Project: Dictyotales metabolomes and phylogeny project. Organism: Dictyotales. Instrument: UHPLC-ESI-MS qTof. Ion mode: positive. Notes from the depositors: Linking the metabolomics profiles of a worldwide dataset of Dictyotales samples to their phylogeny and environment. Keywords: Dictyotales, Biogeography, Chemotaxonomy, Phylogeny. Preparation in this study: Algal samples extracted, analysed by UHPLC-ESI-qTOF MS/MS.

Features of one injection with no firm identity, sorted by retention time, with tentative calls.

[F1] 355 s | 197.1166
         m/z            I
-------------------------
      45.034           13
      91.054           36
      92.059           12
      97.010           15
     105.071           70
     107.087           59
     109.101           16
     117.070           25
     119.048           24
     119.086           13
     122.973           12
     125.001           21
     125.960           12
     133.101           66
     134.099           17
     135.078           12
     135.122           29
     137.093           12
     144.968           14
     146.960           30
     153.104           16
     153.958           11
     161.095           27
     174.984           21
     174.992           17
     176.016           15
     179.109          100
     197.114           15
The ion is C11H17O3+. A better scan would help confirm this.

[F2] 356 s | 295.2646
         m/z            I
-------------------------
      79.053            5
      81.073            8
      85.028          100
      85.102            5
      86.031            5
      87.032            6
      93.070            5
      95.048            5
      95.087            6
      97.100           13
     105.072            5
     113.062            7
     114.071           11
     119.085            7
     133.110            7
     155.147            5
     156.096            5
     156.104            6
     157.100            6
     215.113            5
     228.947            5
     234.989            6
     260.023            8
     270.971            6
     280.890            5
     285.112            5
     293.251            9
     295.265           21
Small ions: 93.070 C7H9+, 85.028 C4H5O2+.

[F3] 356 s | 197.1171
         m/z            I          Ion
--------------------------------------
      55.054           14      C4H7+
      79.053           15      C6H7+
      91.054           98      C7H7+
      93.071           28
     105.069           70 C8H9+ (C3H8O3 lost)
     106.992           11
     107.086           93 C8H11+ (C3H6O3 lost)
     108.089           11
     108.959           11
     109.065           21 C7H9O+ (C4H8O2 lost)
     109.099           28
     117.069           18
     119.084           12
     120.051           16
     121.100           16
     125.003           13
     133.101           69 C10H13+ (CH2O2 + H2O lost)
     134.103           12
     135.115           50
     137.057           20
     146.960           31
     153.955           12
     161.099           53
     174.989           14
     176.973           17
     179.106          100 C11H15O2+ (H2O lost)
     180.110           19
     197.118           30  precursor
Ion C11H17O3+, likely [M+H]+ of C11H16O3; structure open. A better scan would help confirm this. Confidence 0.92.
Chance of each structure for C11H16O3 [M+H]+: 0.44 Loliolide, CC1(C)CC(O)CC2(C)OC(=O)C=C12 | 0.07 2-hydroxy-8-methyl-10-oxatricyclo[5.4.0.04,8]undecan-9-one, CC12C(=O)OCC3C(O)CC1CCC32 | 0.05 8-hydroxy-5,5-dimethyl-4-oxatricyclo[5.2.1.02,6]decan-3-one, CC1(C)OC(=O)C2C3CC(O)C(C3)C21 | 0.03 CC(C)(O)C1C2CC3OC(=O)C1C3C2 | 0.41 something else

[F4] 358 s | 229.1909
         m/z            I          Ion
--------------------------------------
      56.964            4
      57.035            4
      74.063            5
      83.085            5     C6H11+
      95.086            3
     100.112          100    C6H14N+
     101.113            4
     105.967            4
     108.959            5
     110.960            3
     116.983            4
     117.138           12   C6H17N2+
     125.964            6
     130.133            5
     133.070            4
     146.963            5
     150.039            4
     153.955            6
     154.962            4
     156.138           26 C9H18NO+ (C3H7NO lost)
     157.141            4
     163.938            4
     173.164           96
     174.168           13
     181.098            5
     181.950           13
     182.110            4
     229.190            7  precursor
Tentative composition C12H25N2O2+. The call may need more than this one scan. Confidence 0.72.
Chance of each structure for C12H24N2O2 [M+H]+: 0.45 N-[6-(propanoylamino)hexyl]propanamide, CCC(=O)NCCCCCCNC(=O)CC | 0.55 something else

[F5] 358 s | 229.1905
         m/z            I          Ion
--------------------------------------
      53.002            3
      55.054            5      C4H7+
      57.033            3
      81.034            3
      83.085            4     C6H11+
      86.063            3
     100.112          100    C6H14N+
     101.118            3
     108.026            3
     108.959            3
     117.139            7   C6H17N2+
     117.150            2
     123.951            3
     131.972            3
     133.011            3
     136.951            3
     146.961            5
     153.953            2
     156.137           31
     157.139            2
     159.971            3
     161.058            3
     173.165           91 C9H21N2O+ (C3H4O lost)
     174.168           16
     181.097            4
     181.950            8
     181.972            3
     205.042            3
Tentative composition C12H25N2O2+. The call may need more than this one scan. Confidence 0.80.
Chance of each structure for C12H24N2O2 [M+H]+: 0.52 N-[6-(propanoylamino)hexyl]propanamide, CCC(=O)NCCCCCCNC(=O)CC | 0.48 something else

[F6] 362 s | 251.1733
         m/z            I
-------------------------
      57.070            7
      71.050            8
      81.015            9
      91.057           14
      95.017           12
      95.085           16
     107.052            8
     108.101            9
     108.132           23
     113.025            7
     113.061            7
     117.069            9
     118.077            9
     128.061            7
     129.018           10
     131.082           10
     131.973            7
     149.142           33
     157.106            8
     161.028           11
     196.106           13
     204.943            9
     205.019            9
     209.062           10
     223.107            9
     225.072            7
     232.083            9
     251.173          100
Tentative composition C12H24N2NaO2+. This ion alone may not settle the call.

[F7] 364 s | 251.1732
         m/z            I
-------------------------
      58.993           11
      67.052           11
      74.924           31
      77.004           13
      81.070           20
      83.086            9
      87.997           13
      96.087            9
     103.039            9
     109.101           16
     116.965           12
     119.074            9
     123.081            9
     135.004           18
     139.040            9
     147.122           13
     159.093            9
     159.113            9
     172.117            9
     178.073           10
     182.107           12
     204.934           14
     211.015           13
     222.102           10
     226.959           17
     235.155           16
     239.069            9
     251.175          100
Tentative composition C12H24N2NaO2+. This ion alone may not settle the call.

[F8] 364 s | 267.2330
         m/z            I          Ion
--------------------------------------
      50.018            5
      79.054            3
      81.071            3
      85.028          100    C4H5O2+
      86.033            7
      90.947            2
      95.046            4
      95.087            7
      97.098            3
     105.038            3
     113.060            8    C6H9O2+
     115.076            2
     121.099            3
     123.080            3
     124.087            3
     133.103            3
     137.065            3
     151.038            3
     157.066            2
     163.982            2
     183.999            3
     191.182            3
     203.126            3
     205.105            2
     215.035            2
     220.898            3
     249.231            3
     267.235           22  precursor
The ion is C17H31O2+. A better scan would help confirm this. Confidence 0.95.
Chance of each structure for C17H30O2 [M+H]+: 0.38 Hydroprene, CCOC(=O)C=C(C)C=CCC(C)CCCC(C)C | 0.03 propan-2-yl 3,7,10-trimethylundeca-2,4-dienoate, CC(C=CCC(C)CCC(C)C)=CC(=O)OC(C)C | 0.59 something else

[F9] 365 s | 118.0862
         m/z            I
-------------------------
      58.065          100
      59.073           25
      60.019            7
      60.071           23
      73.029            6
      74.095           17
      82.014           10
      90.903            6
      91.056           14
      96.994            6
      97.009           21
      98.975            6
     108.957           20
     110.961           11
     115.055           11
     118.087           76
The ion is C5H12NO2+.

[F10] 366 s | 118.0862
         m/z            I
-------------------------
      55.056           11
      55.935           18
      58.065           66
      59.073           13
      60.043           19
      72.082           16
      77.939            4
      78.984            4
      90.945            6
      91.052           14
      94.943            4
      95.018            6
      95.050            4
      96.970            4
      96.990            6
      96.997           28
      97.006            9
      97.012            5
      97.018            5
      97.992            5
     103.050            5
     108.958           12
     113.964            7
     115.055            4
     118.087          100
The ion is C5H12NO2+.

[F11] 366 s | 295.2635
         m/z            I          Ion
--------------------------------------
      85.028          100    C4H5O2+
      93.069            6      C7H9+
      95.085            6     C7H11+
      97.064            5
      97.099            5
     101.024            5
     105.073            8
     107.087            5
     113.057           16
     123.079            4
     129.068            5
     134.070            4
     137.049            5
     146.102            4
     159.114            5
     161.062            5
     171.114            4
     179.974            4
     184.134            5
     191.035            4
     200.146            4
     211.108            4
     232.014            4
     243.149            4
     259.975            7
     268.859            4
     293.252            5
     295.266           28  precursor
Tentative composition C19H35O2+. Confidence 0.66.

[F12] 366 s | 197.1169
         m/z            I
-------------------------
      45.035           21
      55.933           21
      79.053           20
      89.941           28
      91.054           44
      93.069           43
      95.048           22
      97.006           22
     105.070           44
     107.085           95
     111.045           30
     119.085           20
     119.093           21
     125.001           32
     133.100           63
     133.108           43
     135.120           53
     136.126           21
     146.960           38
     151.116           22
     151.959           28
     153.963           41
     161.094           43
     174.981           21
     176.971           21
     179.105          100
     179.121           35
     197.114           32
Losses from the precursor: CH2O2 + H2O to 133.100. Small ions: 119.085 C9H11+, 111.045 C6H7O2+, 107.085 C8H11+, 105.070 C8H9+, 93.069 C7H9+, 91.054 C7H7+. Possible markers: 91.054 (benzyl or tropylium).

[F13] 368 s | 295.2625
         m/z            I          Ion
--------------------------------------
      83.050            5
      85.028          100    C4H5O2+
      91.054            8      C7H7+
      95.050            4
      95.082            8
      97.065            5     C6H9O+
      99.081            4    C6H11O+
     107.083            5
     108.091            9
     113.061           13
     116.001            4
     117.071            9
     121.064            6     C8H9O+
     127.079            6
     132.101            5
     137.137            7
     162.974            5
     199.115            6
     215.112            5
     219.207            5
     236.169            5
     237.188            5
     242.090            5
     252.211            5
     257.123            5
     261.031            6
     293.246           10
     295.259           25
Tentative composition C19H35O2+. Confidence 0.84.

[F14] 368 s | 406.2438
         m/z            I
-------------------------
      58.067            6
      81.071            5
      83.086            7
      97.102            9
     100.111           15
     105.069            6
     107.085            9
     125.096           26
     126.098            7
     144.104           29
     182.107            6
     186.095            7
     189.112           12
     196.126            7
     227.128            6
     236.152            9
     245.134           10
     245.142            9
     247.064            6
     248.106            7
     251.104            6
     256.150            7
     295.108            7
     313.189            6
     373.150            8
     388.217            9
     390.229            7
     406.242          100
Small ions: 107.085 C8H11+, 97.102 C7H13+, 83.086 C6H11+.

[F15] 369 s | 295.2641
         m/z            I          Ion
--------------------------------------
      67.054            5      C5H7+
      79.056            5
      81.033            5     C5H5O+
      85.028          100    C4H5O2+
      93.071            6
      95.086            8     C7H11+
     109.104            9
     111.121            6
     113.059            7    C6H9O2+
     116.060            6
     127.110            5
     151.147            5
     169.085            6
     183.110            5
     187.116            9
     194.986            5
     202.081            6
     202.116            6
     220.211            5
     223.152            7
     224.091            6
     245.052            8
     249.034            7
     252.973            6
     290.087            8
     293.243            8
     293.252            6
     295.260           28  precursor
The ion is C19H35O2+. A better scan would help confirm this. Confidence 0.91.
Chance of each structure for C19H34O2 [M+H]+: 0.08 Sterculic acid, CCCCCCCCC1=C(CCCCCCCC(=O)O)C1 | 0.07 butan-2-yl (2E,4E)-3,7,11-trimethyldodeca-2,4-dienoate, CCC(C)OC(=O)C=C(C)C=CCC(C)CCCC(C)C | 0.06 propan-2-yl 3,7,10,11-tetramethyldodeca-2,4-dienoate, CC(C=CCC(C)CCC(C)C(C)C)=CC(=O)OC(C)C | 0.04 propan-2-yl 3,7,11-trimethyltrideca-2,4-dienoate, CCC(C)CCCC(C)CC=CC(C)=CC(=O)OC(C)C | 0.75 something else

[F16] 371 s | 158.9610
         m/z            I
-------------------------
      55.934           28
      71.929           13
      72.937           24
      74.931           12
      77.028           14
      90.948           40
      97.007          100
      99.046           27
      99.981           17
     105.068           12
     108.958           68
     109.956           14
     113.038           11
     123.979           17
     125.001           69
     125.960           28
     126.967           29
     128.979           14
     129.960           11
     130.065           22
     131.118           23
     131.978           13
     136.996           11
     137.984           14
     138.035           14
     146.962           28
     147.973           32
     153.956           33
Likely inorganic or metal-containing ion. Confidence 0.80.

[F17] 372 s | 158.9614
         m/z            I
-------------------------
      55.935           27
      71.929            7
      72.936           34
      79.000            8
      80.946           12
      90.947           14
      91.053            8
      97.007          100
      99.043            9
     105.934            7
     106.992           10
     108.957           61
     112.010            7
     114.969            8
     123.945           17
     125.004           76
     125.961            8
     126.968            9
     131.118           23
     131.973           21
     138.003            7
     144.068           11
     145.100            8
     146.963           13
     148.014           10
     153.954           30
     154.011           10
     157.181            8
Likely inorganic or metal-containing ion. Confidence 0.80.

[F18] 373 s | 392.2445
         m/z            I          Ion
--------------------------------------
      95.086           10     C7H11+
     109.104           11
     111.045           12
     156.081           15   C11H10N+
     157.111           11
     158.106           18
     159.093           11
     160.075           16  C10H10NO+
     181.106           12   C7H17O5+
     187.107           19
     198.127           12   C14H16N+
     200.107           21  C13H14NO+
     201.099           12
     210.131           12
     236.147           15
     236.157           10
     247.177           10
     268.147           14
     296.202           13 C20H26NO+ (C2H8O4 lost)
     314.211           79 C20H28NO2+ (C2H6O3 lost)
     314.222           57 C21H30O2+•
     330.203           16
     330.217           13 C21H30O3+•
     332.224          100 C20H30NO3+ (C2H4O2 lost)
     333.222           16
     371.125           10
     390.227           21
     392.245           90  precursor
Tentative composition C22H34NO5+. A better scan would help confirm this. Confidence 0.89.

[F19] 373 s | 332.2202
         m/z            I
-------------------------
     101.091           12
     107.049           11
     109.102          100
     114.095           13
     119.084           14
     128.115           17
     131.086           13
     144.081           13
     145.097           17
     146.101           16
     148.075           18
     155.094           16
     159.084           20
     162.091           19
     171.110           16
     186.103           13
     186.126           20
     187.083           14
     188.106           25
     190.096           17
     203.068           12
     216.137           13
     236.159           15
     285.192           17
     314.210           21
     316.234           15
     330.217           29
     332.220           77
The ion is C20H30NO3+. A better scan would help confirm this.
